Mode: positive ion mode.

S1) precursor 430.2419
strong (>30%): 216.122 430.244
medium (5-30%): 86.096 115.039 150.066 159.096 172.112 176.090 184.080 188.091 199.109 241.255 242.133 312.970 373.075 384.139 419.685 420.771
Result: Low-mass fragments fit 172.112 C12H14N+, 86.096 C5H12N+. Formula: undetermined. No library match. RT = 3.0 min

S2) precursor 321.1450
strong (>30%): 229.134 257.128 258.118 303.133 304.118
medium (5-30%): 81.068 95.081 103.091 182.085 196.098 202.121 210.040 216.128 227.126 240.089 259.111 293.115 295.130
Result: Losses from the precursor: NH3 to 304.118, H2O to 303.133, CH2O2 + H2O to 257.128. Best ion formula, uncertain: C16H21N2O5+. A better scan would help confirm this. RT = 3.3 min

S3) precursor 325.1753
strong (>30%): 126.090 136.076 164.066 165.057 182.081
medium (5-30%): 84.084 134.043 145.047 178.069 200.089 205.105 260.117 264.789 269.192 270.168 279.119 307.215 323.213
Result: Best ion formula, uncertain: C16H25N2O5+. A better scan would help confirm this. Much of the strong signal is not assigned to this ion. RT = 2.8 min

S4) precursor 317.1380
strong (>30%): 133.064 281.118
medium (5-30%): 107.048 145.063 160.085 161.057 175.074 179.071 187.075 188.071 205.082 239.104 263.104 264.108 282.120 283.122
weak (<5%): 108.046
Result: Best ion formula, uncertain: C18H21O5+. A better scan would help confirm this. RT = 3.2 min

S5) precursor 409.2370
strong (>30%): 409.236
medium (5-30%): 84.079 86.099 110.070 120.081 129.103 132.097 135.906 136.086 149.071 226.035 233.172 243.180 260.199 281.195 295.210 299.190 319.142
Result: Low-mass fragments fit 136.086 C7H10N3+, 120.081 C8H10N+, 110.070 C5H8N3+. Commonly read as 120.081 (phenylalanine immonium), 110.070 (histidine immonium), though other structures fit. Formula: undetermined. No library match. RT = 3.0 min

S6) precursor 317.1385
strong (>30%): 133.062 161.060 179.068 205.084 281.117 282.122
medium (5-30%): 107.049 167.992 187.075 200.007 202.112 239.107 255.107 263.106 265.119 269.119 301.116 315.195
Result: Losses from the precursor: 2 H2O to 281.117, 3 H2O to 263.106. Best ion formula, uncertain: C18H21O5+. Much of the strong signal is not assigned to this ion. RT = 3.2 min

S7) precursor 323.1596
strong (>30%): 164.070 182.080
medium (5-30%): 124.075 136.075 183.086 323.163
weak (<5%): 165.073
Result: Main product ions: 182.080 C9H12NO3+, 164.070 C9H10NO2+. Best ion formula, uncertain: C16H23N2O5+. RT = 2.7 min

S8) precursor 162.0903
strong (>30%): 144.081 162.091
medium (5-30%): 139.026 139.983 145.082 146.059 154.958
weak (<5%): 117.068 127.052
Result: Ion C10H12NO+, likely [M+H]+ of C10H11NO; structure open. A better scan would help confirm this. RT = 3.2 min.
Chance of each structure for C10H11NO [M+H]+: Indole-3-ethanol, OCCc1c[nH]c2ccccc12, p=0.29 | 2-(2H-isoindol-5-yl)ethanol, OCCc1ccc2c[nH]cc2c1, p=0.03 | other, p=0.68

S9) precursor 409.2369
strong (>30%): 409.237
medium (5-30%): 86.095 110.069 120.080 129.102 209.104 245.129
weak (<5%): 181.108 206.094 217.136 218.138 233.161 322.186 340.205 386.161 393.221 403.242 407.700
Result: Low-mass fragments fit 129.102 C6H13N2O+, 120.080 C8H10N+. Commonly read as 120.080 (phenylalanine immonium), though other structures fit. Formula: undetermined. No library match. RT = 2.9 min

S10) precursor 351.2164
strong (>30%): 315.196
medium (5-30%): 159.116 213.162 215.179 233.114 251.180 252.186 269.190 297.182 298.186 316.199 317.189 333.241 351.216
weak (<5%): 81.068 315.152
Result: Losses from the precursor: 2 H2O to 315.196. Fragment formulas: 269.190 C19H25O+, 215.179 C16H23+, 159.116 C12H15+. Ion C20H31O5+, likely [M+H]+ of C20H30O5; structure open. RT = 3.3 min

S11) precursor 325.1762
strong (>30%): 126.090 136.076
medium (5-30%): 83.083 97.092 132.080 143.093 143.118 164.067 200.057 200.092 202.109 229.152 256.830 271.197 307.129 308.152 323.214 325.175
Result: Best ion formula, uncertain: C16H25N2O5+. A better scan would help confirm this. RT = 2.8 min

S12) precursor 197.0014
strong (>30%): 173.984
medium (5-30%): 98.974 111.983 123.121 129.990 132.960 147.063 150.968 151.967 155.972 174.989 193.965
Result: Likely inorganic or metal-containing ion. RT = 2.7 min

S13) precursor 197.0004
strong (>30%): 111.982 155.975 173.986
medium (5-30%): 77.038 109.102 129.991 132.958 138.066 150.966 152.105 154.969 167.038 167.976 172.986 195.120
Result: Likely inorganic or metal-containing ion. RT = 2.7 min

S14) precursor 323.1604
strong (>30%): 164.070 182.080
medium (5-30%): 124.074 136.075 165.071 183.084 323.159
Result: Best ion formula, uncertain: C16H23N2O5+. The call may need more than this one scan. RT = 2.7 min

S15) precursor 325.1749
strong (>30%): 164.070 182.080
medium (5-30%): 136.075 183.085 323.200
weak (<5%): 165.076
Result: Best ion formula, uncertain: C16H25N2O5+. A better scan would help confirm this. RT = 3.1 min

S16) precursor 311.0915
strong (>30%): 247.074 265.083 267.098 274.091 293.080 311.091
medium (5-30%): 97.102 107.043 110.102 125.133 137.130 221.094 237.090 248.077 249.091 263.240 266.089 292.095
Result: Losses from the precursor: H2O to 293.080, CH2O2 + H2O to 247.074, C2H2O3 to 237.090. The ion is C18H15O5+. RT = 3.1 min

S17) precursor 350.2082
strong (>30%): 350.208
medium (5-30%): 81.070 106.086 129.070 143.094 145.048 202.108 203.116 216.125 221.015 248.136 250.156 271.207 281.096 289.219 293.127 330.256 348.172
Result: Best ion formula, uncertain: C18H28N3O4+. A better scan would help confirm this. RT = 2.7 min

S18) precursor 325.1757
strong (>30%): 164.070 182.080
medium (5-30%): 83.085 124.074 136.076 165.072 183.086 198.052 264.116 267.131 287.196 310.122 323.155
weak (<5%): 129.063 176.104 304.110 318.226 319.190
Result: Ion C16H25N2O5+, likely [M+H]+ of C16H24N2O5; structure open. A better scan would help confirm this. RT = 2.7 min

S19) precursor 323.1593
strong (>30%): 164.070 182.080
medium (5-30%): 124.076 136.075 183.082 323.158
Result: Best ion formula, uncertain: C16H23N2O5+. RT = 2.8 min

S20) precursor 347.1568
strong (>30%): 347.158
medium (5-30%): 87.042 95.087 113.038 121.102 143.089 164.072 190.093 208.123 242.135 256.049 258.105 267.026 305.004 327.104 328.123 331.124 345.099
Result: Best ion formula, uncertain: C16H24N2NaO5+. This ion alone may not settle the call. RT = 3.0 min

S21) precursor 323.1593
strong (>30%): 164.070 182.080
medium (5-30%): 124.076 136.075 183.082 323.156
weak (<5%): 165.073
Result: Fragment formulas: 182.080 C9H12NO3+, 164.070 C9H10NO2+. Best ion formula, uncertain: C16H23N2O5+. RT = 2.7 min

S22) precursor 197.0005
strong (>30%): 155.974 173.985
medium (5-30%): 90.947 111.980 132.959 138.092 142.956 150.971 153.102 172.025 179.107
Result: Likely inorganic or metal-containing ion. RT = 2.7 min

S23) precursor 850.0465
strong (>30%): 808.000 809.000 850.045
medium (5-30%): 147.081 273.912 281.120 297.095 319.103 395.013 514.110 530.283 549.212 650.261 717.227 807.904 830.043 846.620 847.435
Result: Losses from the precursor: C3H6 to 808.000. Formula: undetermined. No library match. RT = 2.7 min

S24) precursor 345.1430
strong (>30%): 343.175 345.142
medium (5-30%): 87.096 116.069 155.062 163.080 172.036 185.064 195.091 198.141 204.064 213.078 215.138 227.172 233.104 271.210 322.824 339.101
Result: Low-mass fragments fit 116.069 C5H10NO2+. Formula: undetermined. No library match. RT = 2.7 min

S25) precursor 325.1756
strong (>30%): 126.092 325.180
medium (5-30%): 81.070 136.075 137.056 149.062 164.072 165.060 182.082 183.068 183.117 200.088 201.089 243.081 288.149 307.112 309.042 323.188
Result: Best ion formula, uncertain: C16H25N2O5+. A better scan would help confirm this. RT = 2.8 min

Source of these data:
Species: Mus musculus
MS platform: maXis
Study: CalTech murine model autism study
Keywords: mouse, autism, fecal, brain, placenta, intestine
